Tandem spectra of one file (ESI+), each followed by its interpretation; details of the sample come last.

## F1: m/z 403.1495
96.081	13	C6H10N+
110.097	22	C7H12N+
119.086	15	C9H11+
120.081	15	C8H10N+
120.089	14
138.091	39	C8H12NO+
166.086	83	C9H12NO2+
182.081	100	C9H12NO3+
238.071	12	C11H12NO5+
265.099	14
307.107	11	C18H15N2O3+ (C2H8O4 lost)
325.117	23	C18H17N2O4+ (C2H6O3 lost)
353.114	33	C19H17N2O5+ (CH6O2 lost)
371.124	12	C19H19N2O6+ (CH4O lost)
ID: Ion formula probably C20H23N2O7+. Another ion of the same compound would help confirm this. Confidence 0.82. tR 2.7 min.

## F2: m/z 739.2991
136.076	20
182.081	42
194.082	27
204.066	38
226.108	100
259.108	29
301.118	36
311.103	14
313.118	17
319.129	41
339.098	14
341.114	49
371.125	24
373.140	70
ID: By mass alone: 136.076 C8H10NO+. Often a marker: 136.076 (tyrosine immonium); isomers are possible. tR 2.7 min.

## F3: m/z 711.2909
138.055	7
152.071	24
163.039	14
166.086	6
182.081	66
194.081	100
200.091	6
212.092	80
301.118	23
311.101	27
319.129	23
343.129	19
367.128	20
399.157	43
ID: By mass alone: 152.071 C8H10NO2+, 138.055 C7H8NO2+. tR 2.8 min.

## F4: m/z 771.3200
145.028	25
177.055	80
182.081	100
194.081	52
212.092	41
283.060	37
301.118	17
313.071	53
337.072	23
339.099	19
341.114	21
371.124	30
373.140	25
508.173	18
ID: No annotation. tR 2.8 min.

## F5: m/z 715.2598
163.039	6	C9H7O3+
179.055	26	C6H11O6+
308.151	5
327.095	7
341.111	94	C16H18N2NaO5+
343.192	5
358.113	19	C15H20NO9+
359.121	63
361.080	7	C18H14N2NaO5+
380.134	100	C18H22NO8+
539.439	5
624.909	5
691.871	5
715.256	6	precursor
ID: Ion formula probably C35H40N4NaO11+. Confidence 0.57. tR 2.8 min.

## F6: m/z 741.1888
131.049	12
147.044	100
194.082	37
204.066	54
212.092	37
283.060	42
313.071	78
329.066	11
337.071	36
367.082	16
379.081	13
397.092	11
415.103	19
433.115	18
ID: Formula candidates: C33H33N4O16+, score 0.10. tR 2.8 min.

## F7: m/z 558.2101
110.096	20	C7H12N+
136.076	17	C8H10NO+
138.091	41	C8H12NO+
166.086	100	C9H12NO2+
177.055	15	C10H9O3+
298.131	17	C17H18N2O3+•
313.118	18	C17H17N2O4+
327.097	22	C17H15N2O5+
339.097	25	C18H15N2O5+
358.152	29	C19H22N2O5+•
359.124	30	C18H19N2O6+
371.124	25	C19H19N2O6+
464.182	24	C25H26N3O6+ (C2H6O4 lost)
492.178	39	C26H26N3O7+ (CH6O3 lost)
ID: Ion formula probably C27H32N3O10+. Confidence 0.63. tR 2.8 min.

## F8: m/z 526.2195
124.076	21	C7H10NO+
136.076	8	C8H10NO+
138.091	14	C8H12NO+
166.086	48	C9H12NO2+
190.050	27	C10H8NO3+
204.066	26	C11H10NO3+
297.124	18	C17H17N2O3+
325.118	100	C18H17N2O4+
329.114	23	C17H17N2O5+
341.113	16	C18H17N2O5+
343.129	23	C18H19N2O5+
452.183	6	C24H26N3O6+ (C3H6O2 lost)
476.181	10	C26H26N3O6+ (CH6O2 lost)
494.193	36	C26H28N3O7+ (CH4O lost)
ID: Likely formula C27H31N3O8 ([M+H]+, ion C27H32N3O8+). Confidence 0.80. tR 2.8 min.

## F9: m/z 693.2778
146.060	3
166.086	5	C9H12NO2+
172.039	3
204.066	20	C11H10NO3+
255.113	4	C15H15N2O2+
259.108	44	C14H15N2O3+
273.123	6	C15H17N2O3+
283.108	3
301.118	96	C16H17N2O4+
319.129	100	C16H19N2O5+
325.119	7	C18H17N2O4+
337.139	13	C16H21N2O6+
371.124	5	C19H19N2O6+
504.176	4	C27H26N3O7+
ID: Likely formula C35H40N4O11 ([M+H]+, ion C35H41N4O11+). Confidence 0.71. tR 2.8 min.

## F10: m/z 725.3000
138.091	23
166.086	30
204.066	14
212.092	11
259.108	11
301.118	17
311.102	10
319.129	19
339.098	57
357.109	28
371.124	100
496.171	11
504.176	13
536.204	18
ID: By mass alone: 138.091 C8H12NO+. tR 2.8 min.

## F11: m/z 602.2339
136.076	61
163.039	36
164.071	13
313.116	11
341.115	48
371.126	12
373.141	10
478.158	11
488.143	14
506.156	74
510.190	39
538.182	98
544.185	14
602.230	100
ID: By mass alone: 136.076 C8H10NO+. Often a marker: 136.076 (tyrosine immonium); isomers are possible. tR 2.8 min.

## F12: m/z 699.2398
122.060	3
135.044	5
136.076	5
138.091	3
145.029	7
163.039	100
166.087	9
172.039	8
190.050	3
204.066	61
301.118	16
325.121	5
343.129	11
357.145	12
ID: Formula candidates: C34H39N2O14+, score 0.20. tR 2.9 min.

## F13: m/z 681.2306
135.044	5	C8H7O2+
136.076	8	C8H10NO+
138.092	8	C8H12NO+
145.029	8	C9H5O2+
146.060	5	C9H8NO+
163.039	100	C9H7O3+
166.086	14	C9H12NO2+
172.039	15	C10H6NO2+
174.099	4
177.055	7	C10H9O3+
204.066	88	C11H10NO3+
301.118	5	C16H17N2O4+
325.119	7	C18H17N2O4+
357.145	17	C19H21N2O5+
ID: Ion formula probably C34H37N2O13+. Confidence 0.51. tR 2.9 min.

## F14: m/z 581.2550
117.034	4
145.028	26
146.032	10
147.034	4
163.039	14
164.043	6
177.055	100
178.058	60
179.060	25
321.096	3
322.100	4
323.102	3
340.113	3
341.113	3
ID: Formula candidates: C27H42N4O6PS+, score 0.09. tR 2.9 min.

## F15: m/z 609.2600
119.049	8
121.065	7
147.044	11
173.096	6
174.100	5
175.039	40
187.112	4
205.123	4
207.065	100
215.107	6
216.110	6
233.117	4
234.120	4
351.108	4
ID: By mass alone: 121.065 C8H9O+. Formula candidates: C36H37N2O7+, score 0.19. tR 2.9 min.

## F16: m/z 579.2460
81.034	2
89.039	1
117.034	4
121.065	2
135.044	2
145.029	24	C9H5O2+
163.039	37	C9H7O3+
177.055	100	C10H9O3+
181.050	2
195.065	2
205.123	2
307.081	2
321.097	5	C16H17O7+
339.108	4	C16H19O8+
ID: Ion formula probably C29H39O12+. Confidence 0.50. tR 2.9 min.

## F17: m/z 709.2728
166.086	3
172.039	14	C10H6NO2+
190.050	3
204.066	100	C11H10NO3+
258.100	3
271.108	3
272.116	3
287.103	4
300.110	7
318.121	10
325.118	14	C18H17N2O4+
339.098	3
343.129	3
357.145	9	C19H21N2O5+
ID: Ion formula probably C35H41N4O12+. Confidence 0.58. tR 3.0 min.
Ranked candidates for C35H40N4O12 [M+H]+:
  COC(=O)C1C(=O)c2c([nH]c(Cc3[nH]c(C=O)c(C)c3CCO)c2C)C1c1[nH]c(CC2NC(=O)C(C(O)CO)=C2C(=O)O)c(C)c1CCC(=O)O (in silico) 0.12
  none of these 0.88

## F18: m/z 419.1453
166.086	10	C9H12NO2+
267.077	8	C15H11N2O3+
271.108	20	C15H15N2O3+
281.093	9	C16H13N2O3+
285.087	9	C15H13N2O4+
295.072	13
299.103	38	C16H15N2O4+
312.074	12	C16H12N2O5+•
313.081	16	C16H13N2O5+
327.098	62	C17H15N2O5+ (C3H8O3 lost)
355.092	17	C18H15N2O6+ (C2H8O2 lost)
369.109	13	C19H17N2O6+ (CH6O2 lost)
387.119	100	C19H19N2O7+ (CH4O lost)
405.130	83	C19H21N2O8+ (CH2 lost)
ID: Ion formula probably C20H23N2O8+. Confidence 0.63. tR 3.0 min.

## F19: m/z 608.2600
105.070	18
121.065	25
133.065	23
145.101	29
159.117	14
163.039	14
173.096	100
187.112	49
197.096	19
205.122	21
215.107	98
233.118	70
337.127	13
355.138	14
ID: By mass alone: 159.117 C12H15+, 145.101 C11H13+, 121.065 C8H9O+, 105.070 C8H9+. tR 3.0 min.

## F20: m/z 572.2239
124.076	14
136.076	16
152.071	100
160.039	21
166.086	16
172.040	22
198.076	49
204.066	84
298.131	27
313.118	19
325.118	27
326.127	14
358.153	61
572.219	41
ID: By mass alone: 152.071 C8H10NO2+, 136.076 C8H10NO+, 124.076 C7H10NO+. Often a marker: 136.076 (tyrosine immonium); isomers are possible. Formula candidates: C28H34N3O10+, score 0.12. tR 3.0 min.

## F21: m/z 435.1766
136.076	61	C8H10NO+
255.113	16	C15H15N2O2+
259.108	53	C14H15N2O3+
280.084	14
283.108	25	C16H15N2O3+
287.103	17	C15H15N2O4+
293.092	15
311.103	96
315.134	34	C17H19N2O4+
325.118	15	C18H17N2O4+
339.098	81	C18H15N2O5+ (C3H12O3 lost)
343.129	49	C18H19N2O5+ (C3H8O3 lost)
371.124	100	C19H19N2O6+ (C2H8O2 lost)
403.150	65	C20H23N2O7+ (CH4O lost)
ID: Likely formula C21H26N2O8 ([M+H]+, ion C21H27N2O8+). Confidence 0.81. tR 3.0 min.

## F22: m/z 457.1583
163.039	3
191.144	2
209.154	2
333.084	2
349.115	3
361.079	16
365.111	7	C18H18N2NaO5+ (C3H8O3 lost)
369.143	1
375.095	9
393.106	91
397.136	6	C19H22N2NaO6+ (C2H4O2 lost)
411.117	8	C19H20N2NaO7+ (C2H6O lost)
425.132	100	C20H22N2NaO7+ (CH4O lost)
457.155	6	precursor
ID: Ion formula probably C21H26N2NaO8+. Another ion of the same compound would help confirm this. Confidence 0.79. tR 3.0 min.

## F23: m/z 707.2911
108.081	5	C7H10N+
136.076	8	C8H10NO+
172.040	6	C10H6NO2+
204.066	21	C11H10NO3+
259.108	41	C14H15N2O3+
273.123	5	C15H17N2O3+
301.118	100	C16H17N2O4+
333.144	93	C17H21N2O5+
351.155	10	C17H23N2O6+
353.114	6	C19H17N2O5+
355.130	6	C19H19N2O5+
356.138	5	C22H18N3O2+
518.197	5	C33H28NO5+
550.218	12	C29H32N3O8+
ID: Ion formula probably C36H43N4O11+. A better scan would help confirm this. Confidence 0.58. tR 3.0 min.

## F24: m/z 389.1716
110.096	1
122.060	2
136.076	2
138.091	2
144.044	1
166.086	3
172.039	23	C10H6NO2+
204.066	100	C11H10NO3+
357.145	13	C19H21N2O5+ (CH4O lost)
ID: Likely formula C20H24N2O6 ([M+H]+, ion C20H25N2O6+). Confidence 0.74. tR 3.0 min.

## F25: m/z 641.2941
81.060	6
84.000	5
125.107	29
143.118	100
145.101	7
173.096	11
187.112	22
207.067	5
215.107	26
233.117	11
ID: By mass alone: 145.101 C11H13+, 143.118 C7H15N2O+, 125.107 C7H13N2+. tR 3.1 min.

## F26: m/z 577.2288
81.034	1
117.034	4
133.029	1
145.028	23	C9H5O2+
161.023	4
163.039	4
177.055	100	C10H9O3+
193.049	15	C10H9O4+
204.066	4
321.097	5	C16H17O7+
339.106	3
577.230	3	precursor
ID: Ion formula probably C29H37O12+. Confidence 0.87. tR 3.1 min.

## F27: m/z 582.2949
95.086	6	C7H11+
119.086	34	C9H11+
131.086	8	C10H11+
133.101	38	C10H13+
145.029	18	C9H5O2+
145.101	7	C11H13+
163.039	100	C9H7O3+
173.133	45	C13H17+
175.148	89	C13H19+
177.055	67	C10H9O3+
181.048	5
191.143	33	C13H19O+
307.084	6
376.935	5
ID: Ion formula probably C29H44NO11+. Confidence 0.58. tR 3.1 min.

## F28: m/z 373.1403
108.081	9	C7H10N+
136.076	9	C8H10NO+
188.034	5	C10H6NO3+
206.045	100	C10H8NO4+
239.118	2
250.086	2
252.090	2
267.113	6	C16H15N2O2+
295.108	22	C17H15N2O3+ (C2H6O3 lost)
313.118	17	C17H17N2O4+ (C2H4O2 lost)
323.103	13	C18H15N2O4+ (CH6O2 lost)
331.129	4
341.114	43	C18H17N2O5+ (CH4O lost)
359.124	58	C18H19N2O6+ (CH2 lost)
ID: Likely formula C19H20N2O6 ([M+H]+, ion C19H21N2O6+). Confidence 0.86. tR 3.1 min.

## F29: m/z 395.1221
145.101	1
185.892	1
230.042	18	C10H9NNaO4+
242.043	90	C11H9NNaO4+
367.127	4	C18H20N2NaO5+ (CO lost)
395.122	100	precursor
ID: Likely formula C19H20N2O6 ([M+Na]+, ion C19H20N2NaO6+). Another ion of the same compound would help confirm this. Confidence 0.80. tR 3.1 min.

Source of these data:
Species: Cucumis melo (melon)
Acquired on: Q Exactive
This injection: time: 5 days; material: leaves; treatment: Bacillus subtilis triple mutant alone
Title: bacterized leaves
